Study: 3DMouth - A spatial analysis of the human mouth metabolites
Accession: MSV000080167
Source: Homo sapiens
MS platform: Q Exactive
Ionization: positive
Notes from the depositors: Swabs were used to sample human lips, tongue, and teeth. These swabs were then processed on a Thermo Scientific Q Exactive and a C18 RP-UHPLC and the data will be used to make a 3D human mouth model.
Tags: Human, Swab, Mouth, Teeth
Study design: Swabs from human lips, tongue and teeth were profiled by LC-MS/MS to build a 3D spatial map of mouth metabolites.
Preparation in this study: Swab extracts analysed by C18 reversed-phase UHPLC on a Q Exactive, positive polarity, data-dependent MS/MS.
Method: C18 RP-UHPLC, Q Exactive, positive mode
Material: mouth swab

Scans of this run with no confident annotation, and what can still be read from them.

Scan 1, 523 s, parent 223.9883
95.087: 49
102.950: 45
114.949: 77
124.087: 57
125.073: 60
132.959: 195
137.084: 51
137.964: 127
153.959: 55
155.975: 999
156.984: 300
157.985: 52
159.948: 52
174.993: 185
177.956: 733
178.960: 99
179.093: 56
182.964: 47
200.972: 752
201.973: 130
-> Likely inorganic or metal-containing ion.

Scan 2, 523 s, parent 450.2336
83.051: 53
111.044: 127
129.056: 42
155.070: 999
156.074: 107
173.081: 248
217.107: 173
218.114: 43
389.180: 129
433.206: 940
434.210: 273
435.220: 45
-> Likely 1,4,7,14,17,20-hexaoxacyclohexacosane-8,13,21,26-tetrone, O=C1CCCCC(=O)OCCOCCOC(=O)CCCCC(=O)OCCOCCO1 (C20H32O10, [M+NH4]+). Class: Carboxylic acids and derivatives.
Peaks: m/z 83.051 C5H7O+; m/z 111.044 C6H7O2+; m/z 155.070 C8H11O3+; m/z 173.081 C8H13O4+; m/z 217.107 C10H17O5+; m/z 389.180 C18H29O9+ (loss of C2H7NO); m/z 433.206 C20H33O10+ (loss of NH3)
Possible structures for C20H32O10 [M+NH4]+ (probability): 1,4,7,14,17,20-hexaoxacyclohexacosane-8,13,21,26-tetrone, O=C1CCCCC(=O)OCCOCCOC(=O)CCCCC(=O)OCCOCCO1 (0.74); other (0.26)

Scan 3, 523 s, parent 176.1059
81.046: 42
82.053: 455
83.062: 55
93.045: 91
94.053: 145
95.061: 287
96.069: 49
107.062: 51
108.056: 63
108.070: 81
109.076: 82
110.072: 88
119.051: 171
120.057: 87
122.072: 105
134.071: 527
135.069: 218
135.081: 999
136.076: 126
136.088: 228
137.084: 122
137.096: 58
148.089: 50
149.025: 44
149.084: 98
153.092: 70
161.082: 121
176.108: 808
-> Tentative composition C11H14NO+. A better scan would help confirm this.

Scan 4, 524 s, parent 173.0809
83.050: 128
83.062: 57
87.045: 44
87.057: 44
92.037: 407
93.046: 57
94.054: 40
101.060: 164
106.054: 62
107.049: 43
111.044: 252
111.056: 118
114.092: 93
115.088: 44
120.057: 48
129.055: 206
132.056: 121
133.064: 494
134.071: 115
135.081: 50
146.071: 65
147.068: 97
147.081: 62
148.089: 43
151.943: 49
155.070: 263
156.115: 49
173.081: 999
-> Composition C8H13O4+; not identified further.

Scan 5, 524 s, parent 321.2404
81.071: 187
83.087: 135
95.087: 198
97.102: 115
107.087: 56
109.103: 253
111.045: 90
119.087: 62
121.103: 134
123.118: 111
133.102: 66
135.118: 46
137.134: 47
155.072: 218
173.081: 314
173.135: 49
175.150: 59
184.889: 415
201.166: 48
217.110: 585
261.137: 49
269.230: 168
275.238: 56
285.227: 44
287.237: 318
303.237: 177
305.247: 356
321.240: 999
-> Tentative composition C18H34NaO3+. A better scan would help confirm this.

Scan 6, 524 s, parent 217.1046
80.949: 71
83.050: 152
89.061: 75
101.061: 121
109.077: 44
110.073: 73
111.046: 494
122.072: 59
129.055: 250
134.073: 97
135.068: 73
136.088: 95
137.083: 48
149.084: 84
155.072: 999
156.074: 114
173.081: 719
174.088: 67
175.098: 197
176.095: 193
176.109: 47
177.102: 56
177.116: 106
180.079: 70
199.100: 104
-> By mass alone: 89.061 C4H9O2+.

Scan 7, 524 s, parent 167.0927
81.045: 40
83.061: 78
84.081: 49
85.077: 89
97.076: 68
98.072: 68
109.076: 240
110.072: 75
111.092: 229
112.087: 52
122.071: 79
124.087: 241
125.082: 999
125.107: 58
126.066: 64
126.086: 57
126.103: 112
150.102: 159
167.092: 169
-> Ion C7H11N4O+, likely [M+H]+ of C7H10N4O; structure open. Class: Organonitrogen compounds.
Peaks: m/z 81.045 C4H5N2+ (loss of C3H6N2O); m/z 83.061 C4H7N2+ (loss of C3H4N2O); m/z 84.081 C5H10N+ (loss of C2HN3O); m/z 85.077 C4H9N2+ (loss of C3H2N2O); m/z 97.076 C5H9N2+ (loss of C2H2N2O); m/z 98.072 C4H8N3+ (loss of C3H3NO); m/z 109.076 C6H9N2+ (loss of CH2N2O); m/z 110.072 C5H8N3+ (loss of C2H3NO); m/z 111.092 C6H11N2+ (loss of CN2O); m/z 112.087 C5H10N3+ (loss of C2HNO); m/z 122.071 C6H8N3+ (loss of CH3NO); m/z 124.087 C6H10N3+ (loss of HNCO); m/z 125.082 C5H9N4+ (loss of C2H2O); m/z 126.066 C5H8N3O+ (loss of C2H3N); m/z 167.092 precursor
Possible structures for C7H10N4O [M+H]+ (probability): CC(=O)Nc1nc(C)nc(C)n1 (in silico) (0.09); CC(=O)Nc1nnc(C)c(C)n1 (in silico) (0.05); N-(4-amino-2-methylpyrimidin-5-yl)acetamide, CC(=O)Nc1cnc(C)nc1N (0.04); other (0.82)

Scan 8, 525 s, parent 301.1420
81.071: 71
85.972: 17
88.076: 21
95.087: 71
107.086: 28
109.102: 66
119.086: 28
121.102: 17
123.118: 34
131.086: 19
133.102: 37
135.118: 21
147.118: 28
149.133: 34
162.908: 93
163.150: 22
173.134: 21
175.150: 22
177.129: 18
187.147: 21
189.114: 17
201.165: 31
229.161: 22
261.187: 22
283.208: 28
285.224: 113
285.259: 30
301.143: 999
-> Ion C16H22NaO4+, likely [M+Na]+ of C16H22O4; structure open. A better scan would help confirm this.
Peaks: m/z 81.071 C6H9+; m/z 95.087 C7H11+; m/z 107.086 C8H11+; m/z 109.102 C8H13+; m/z 119.086 C9H11+; m/z 121.102 C9H13+; m/z 123.118 C9H15+; m/z 131.086 C10H11+; m/z 133.102 C10H13+; m/z 135.118 C10H15+; m/z 147.118 C11H15+; m/z 149.133 C11H17+; m/z 163.150 C12H19+; m/z 173.134 C13H17+; m/z 175.150 C13H19+; m/z 177.129 C12H17O+; m/z 189.114 C9H17O4+; m/z 301.143 precursor

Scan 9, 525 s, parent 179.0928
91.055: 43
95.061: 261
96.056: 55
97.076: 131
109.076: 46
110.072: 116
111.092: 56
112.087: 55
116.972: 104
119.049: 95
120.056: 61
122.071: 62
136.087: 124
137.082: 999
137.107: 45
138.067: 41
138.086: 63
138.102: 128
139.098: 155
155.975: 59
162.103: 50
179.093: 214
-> Ion C8H11N4O+, likely [M+H]+ of C8H10N4O; structure open.
Peaks: m/z 95.061 C5H7N2+ (loss of C3H4N2O); m/z 96.056 C4H6N3+ (loss of C4H5NO); m/z 97.076 C5H9N2+ (loss of C3H2N2O); m/z 109.076 C6H9N2+ (loss of C2H2N2O); m/z 110.072 C5H8N3+ (loss of C3H3NO); m/z 111.092 C6H11N2+ (loss of C2N2O); m/z 112.087 C5H10N3+ (loss of C3HNO); m/z 120.056 C6H6N3+ (loss of C2H5NO); m/z 122.071 C6H8N3+ (loss of C2H3NO); m/z 136.087 C7H10N3+ (loss of HNCO); m/z 137.082 C6H9N4+ (loss of C2H2O); m/z 138.067 C6H8N3O+ (loss of C2H3N); m/z 179.093 precursor

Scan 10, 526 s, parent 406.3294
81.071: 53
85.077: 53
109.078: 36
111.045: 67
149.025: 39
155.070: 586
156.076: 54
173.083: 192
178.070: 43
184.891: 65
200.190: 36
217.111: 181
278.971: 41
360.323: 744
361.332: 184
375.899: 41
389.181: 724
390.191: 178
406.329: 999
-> By mass alone: 111.045 C6H7O2+, 85.077 C4H9N2+, 81.071 C6H9+.

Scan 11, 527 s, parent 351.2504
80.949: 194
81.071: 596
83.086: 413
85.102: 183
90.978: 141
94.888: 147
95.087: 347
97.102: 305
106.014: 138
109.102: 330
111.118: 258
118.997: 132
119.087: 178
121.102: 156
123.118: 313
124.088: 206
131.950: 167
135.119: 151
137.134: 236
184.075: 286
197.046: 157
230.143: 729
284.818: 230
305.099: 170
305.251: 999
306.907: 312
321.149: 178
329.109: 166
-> By mass alone: 137.134 C10H17+, 123.118 C9H15+, 121.102 C9H13+, 119.087 C9H11+, 111.118 C8H15+, 109.102 C8H13+, 97.102 C7H13+, 95.087 C7H11+, 85.102 C6H13+, 83.086 C6H11+, 81.071 C6H9+.

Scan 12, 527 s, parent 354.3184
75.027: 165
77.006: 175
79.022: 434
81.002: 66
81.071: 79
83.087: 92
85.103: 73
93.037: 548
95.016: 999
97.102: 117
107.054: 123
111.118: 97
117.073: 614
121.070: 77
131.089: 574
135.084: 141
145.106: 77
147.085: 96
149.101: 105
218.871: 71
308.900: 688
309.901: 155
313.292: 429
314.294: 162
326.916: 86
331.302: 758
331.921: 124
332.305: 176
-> By mass alone: 97.102 C7H13+, 83.087 C6H11+, 81.071 C6H9+.

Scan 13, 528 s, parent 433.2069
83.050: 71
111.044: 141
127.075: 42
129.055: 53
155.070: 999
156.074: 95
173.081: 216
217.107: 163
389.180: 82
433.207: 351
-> [M+H]+ of C20H32O10; best candidate, uncertain: 1,4,7,14,17,20-hexaoxacyclohexacosane-8,13,21,26-tetrone, O=C1CCCCC(=O)OCCOCCOC(=O)CCCCC(=O)OCCOCCO1. Class: Carboxylic acids and derivatives.
Peaks: m/z 83.050 C5H7O+; m/z 111.044 C6H7O2+; m/z 127.075 C7H11O2+; m/z 129.055 C6H9O3+; m/z 155.070 C8H11O3+; m/z 173.081 C8H13O4+; m/z 217.107 C10H17O5+; m/z 389.180 C18H29O9+ (loss of C2H4O); m/z 433.207 precursor
Possible structures for C20H32O10 [M+H]+ (probability): 1,4,7,14,17,20-hexaoxacyclohexacosane-8,13,21,26-tetrone, O=C1CCCCC(=O)OCCOCCOC(=O)CCCCC(=O)OCCOCCO1 (0.67); other (0.33)

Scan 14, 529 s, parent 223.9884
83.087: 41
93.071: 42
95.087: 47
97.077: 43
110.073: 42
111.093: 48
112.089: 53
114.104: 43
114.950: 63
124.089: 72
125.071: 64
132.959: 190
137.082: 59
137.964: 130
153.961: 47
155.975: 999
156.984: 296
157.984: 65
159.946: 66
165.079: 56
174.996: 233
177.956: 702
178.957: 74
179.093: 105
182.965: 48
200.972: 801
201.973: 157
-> Likely inorganic or metal-containing ion.

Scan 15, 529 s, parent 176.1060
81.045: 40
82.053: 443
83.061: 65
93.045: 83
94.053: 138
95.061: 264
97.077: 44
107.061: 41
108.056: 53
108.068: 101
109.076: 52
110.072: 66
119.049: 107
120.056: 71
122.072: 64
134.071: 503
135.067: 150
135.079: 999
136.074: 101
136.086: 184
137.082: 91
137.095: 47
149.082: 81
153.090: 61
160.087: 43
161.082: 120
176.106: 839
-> By mass alone: 134.071 C7H8N3+, 120.056 C6H6N3+, 109.076 C6H9N2+.

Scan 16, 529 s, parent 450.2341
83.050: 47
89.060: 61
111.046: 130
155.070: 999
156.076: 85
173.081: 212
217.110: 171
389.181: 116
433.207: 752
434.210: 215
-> Likely 1,4,7,14,17,20-hexaoxacyclohexacosane-8,13,21,26-tetrone, O=C1CCCCC(=O)OCCOCCOC(=O)CCCCC(=O)OCCOCCO1 (C20H32O10, [M+NH4]+). Class: Carboxylic acids and derivatives.
Peaks: m/z 83.050 C5H7O+; m/z 89.060 C4H9O2+; m/z 155.070 C8H11O3+; m/z 173.081 C8H13O4+; m/z 217.110 C13H15NO2+•; m/z 389.181 C18H29O9+ (loss of C2H7NO); m/z 433.207 C20H33O10+ (loss of NH3)
Possible structures for C20H32O10 [M+NH4]+ (probability): 1,4,7,14,17,20-hexaoxacyclohexacosane-8,13,21,26-tetrone, O=C1CCCCC(=O)OCCOCCOC(=O)CCCCC(=O)OCCOCCO1 (0.74); other (0.26)

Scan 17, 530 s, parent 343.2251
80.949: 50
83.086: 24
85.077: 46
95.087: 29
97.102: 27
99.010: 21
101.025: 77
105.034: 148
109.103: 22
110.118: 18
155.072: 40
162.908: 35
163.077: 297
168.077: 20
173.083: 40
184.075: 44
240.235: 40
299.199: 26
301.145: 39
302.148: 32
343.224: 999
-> Tentative composition C20H32NaO3+.

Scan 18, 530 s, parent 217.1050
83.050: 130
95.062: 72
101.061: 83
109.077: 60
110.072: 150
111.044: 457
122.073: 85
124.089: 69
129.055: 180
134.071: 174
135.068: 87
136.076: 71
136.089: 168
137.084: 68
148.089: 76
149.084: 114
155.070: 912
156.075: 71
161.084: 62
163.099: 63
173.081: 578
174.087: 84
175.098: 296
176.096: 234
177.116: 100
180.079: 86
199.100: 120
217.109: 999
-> By mass alone: 174.087 C6H12N3O3+, 134.071 C7H8N3+.

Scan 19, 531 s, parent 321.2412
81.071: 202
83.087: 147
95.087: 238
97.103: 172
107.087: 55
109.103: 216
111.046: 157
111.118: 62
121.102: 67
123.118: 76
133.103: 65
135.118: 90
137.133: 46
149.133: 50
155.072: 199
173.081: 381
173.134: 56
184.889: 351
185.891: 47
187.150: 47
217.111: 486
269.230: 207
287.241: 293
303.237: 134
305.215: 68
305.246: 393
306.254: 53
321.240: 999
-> Tentative composition C18H34NaO3+. A better scan would help confirm this. Some main peaks are unassigned, so the spectrum may be mixed.
